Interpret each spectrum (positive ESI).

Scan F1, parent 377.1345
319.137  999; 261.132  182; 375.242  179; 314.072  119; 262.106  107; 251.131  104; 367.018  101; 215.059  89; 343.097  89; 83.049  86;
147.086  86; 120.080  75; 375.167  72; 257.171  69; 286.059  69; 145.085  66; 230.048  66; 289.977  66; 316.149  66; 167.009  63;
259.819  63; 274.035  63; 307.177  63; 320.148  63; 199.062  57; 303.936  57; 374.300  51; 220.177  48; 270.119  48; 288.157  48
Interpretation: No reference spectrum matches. No formula scored well. Small ions: 120.080 C8H10N+, 83.049 C5H7O+. RT = 2.6 min

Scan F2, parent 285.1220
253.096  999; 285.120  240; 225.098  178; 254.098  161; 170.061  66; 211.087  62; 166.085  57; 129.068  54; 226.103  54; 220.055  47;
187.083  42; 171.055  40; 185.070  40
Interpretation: Ion C16H17N2O3+, likely [M+H]+ of C16H16N2O3; structure open. RT = 2.9 min.
Peak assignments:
- 166.085: C9H12NO2+
- 170.061: C11H8NO+
- 171.055: C10H7N2O+
- 185.070: C11H9N2O+
- 211.087: C13H11N2O+ (loss of C3H6O2)
- 253.096: C15H13N2O2+ (loss of CH4O)
- 285.120: C16H17N2O3+ precursor

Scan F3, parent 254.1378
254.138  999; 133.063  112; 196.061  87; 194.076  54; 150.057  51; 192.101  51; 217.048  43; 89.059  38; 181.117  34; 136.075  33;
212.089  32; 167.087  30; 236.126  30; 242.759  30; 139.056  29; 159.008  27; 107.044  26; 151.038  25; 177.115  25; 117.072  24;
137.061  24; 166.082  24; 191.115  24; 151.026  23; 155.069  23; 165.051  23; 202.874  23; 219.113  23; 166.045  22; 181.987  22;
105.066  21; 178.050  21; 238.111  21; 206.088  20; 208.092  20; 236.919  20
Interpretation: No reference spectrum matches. No formula scored well. Precursor loses H2O to 236.126. Small ions: 89.059 C4H9O2+. Commonly read as 89.059 (polyethylene glycol unit), though other structures fit. RT = 2.3 min

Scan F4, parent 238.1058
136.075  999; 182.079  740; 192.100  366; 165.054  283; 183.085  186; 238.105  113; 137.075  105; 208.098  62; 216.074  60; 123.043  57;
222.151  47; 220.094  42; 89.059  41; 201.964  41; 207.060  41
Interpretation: Ion C12H16NO4+, likely [M+H]+ of C12H15NO4; structure open. A better scan would help confirm this. RT = 2.5 min.
Peak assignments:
- 89.059: C4H9O2+
- 123.043: C7H7O2+
- 136.075: C8H10NO+
- 165.054: C9H9O3+ (loss of C3H7NO)
- 192.100: C11H14NO2+ (loss of CH2O2)
- 238.105: C12H16NO4+ precursor

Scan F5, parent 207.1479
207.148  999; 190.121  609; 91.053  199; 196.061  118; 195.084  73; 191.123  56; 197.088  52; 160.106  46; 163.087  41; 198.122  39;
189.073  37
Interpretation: Best ion formula, uncertain: C12H19N2O+. A better scan would help confirm this. RT = 2.2 min.
Peak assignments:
- 91.053: C7H7+
- 163.087: C9H11N2O+ (loss of C3H8)
- 190.121: C12H16NO+ (loss of NH3)
- 207.148: C12H19N2O+ precursor

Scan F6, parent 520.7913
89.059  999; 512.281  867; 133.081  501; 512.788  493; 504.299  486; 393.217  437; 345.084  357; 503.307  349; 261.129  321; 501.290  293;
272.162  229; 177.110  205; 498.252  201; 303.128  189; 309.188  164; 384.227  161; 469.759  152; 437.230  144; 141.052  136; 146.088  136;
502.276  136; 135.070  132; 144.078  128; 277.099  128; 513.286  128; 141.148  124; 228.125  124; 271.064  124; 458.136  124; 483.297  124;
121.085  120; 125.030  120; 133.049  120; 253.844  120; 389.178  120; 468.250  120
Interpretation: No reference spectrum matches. No formula scored well. Small ions: 121.085 C5H13O3+, 89.059 C4H9O2+. Commonly read as 89.059 (polyethylene glycol unit), though other structures fit. RT = 3.3 min

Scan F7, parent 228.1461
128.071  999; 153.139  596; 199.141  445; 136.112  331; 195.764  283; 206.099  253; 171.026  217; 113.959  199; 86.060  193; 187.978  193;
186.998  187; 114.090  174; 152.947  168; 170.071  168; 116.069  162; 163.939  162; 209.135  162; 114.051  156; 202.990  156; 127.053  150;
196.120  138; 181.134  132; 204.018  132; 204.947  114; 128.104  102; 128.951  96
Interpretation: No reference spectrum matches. No formula scored well. Precursor loses CH4O to 196.120. Small ions: 153.139 C9H17N2+, 136.112 C9H14N+. RT = 2.4 min

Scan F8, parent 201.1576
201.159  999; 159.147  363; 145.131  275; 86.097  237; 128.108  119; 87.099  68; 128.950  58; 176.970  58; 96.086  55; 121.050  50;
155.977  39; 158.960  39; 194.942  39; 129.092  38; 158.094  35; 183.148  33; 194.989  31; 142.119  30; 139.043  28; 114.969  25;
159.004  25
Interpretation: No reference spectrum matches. No formula scored well. Precursor loses C2H2O to 159.147. RT = 2.3 min

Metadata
Organism: Homo sapiens
MS platform: maXis
Study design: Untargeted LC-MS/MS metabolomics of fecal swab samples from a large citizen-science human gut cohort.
Clinical group: unhealthy (not otherwise specified)
Extract: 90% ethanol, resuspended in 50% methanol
Material: feces
Title: AmericanGut3K dataset
Tags: Fecal
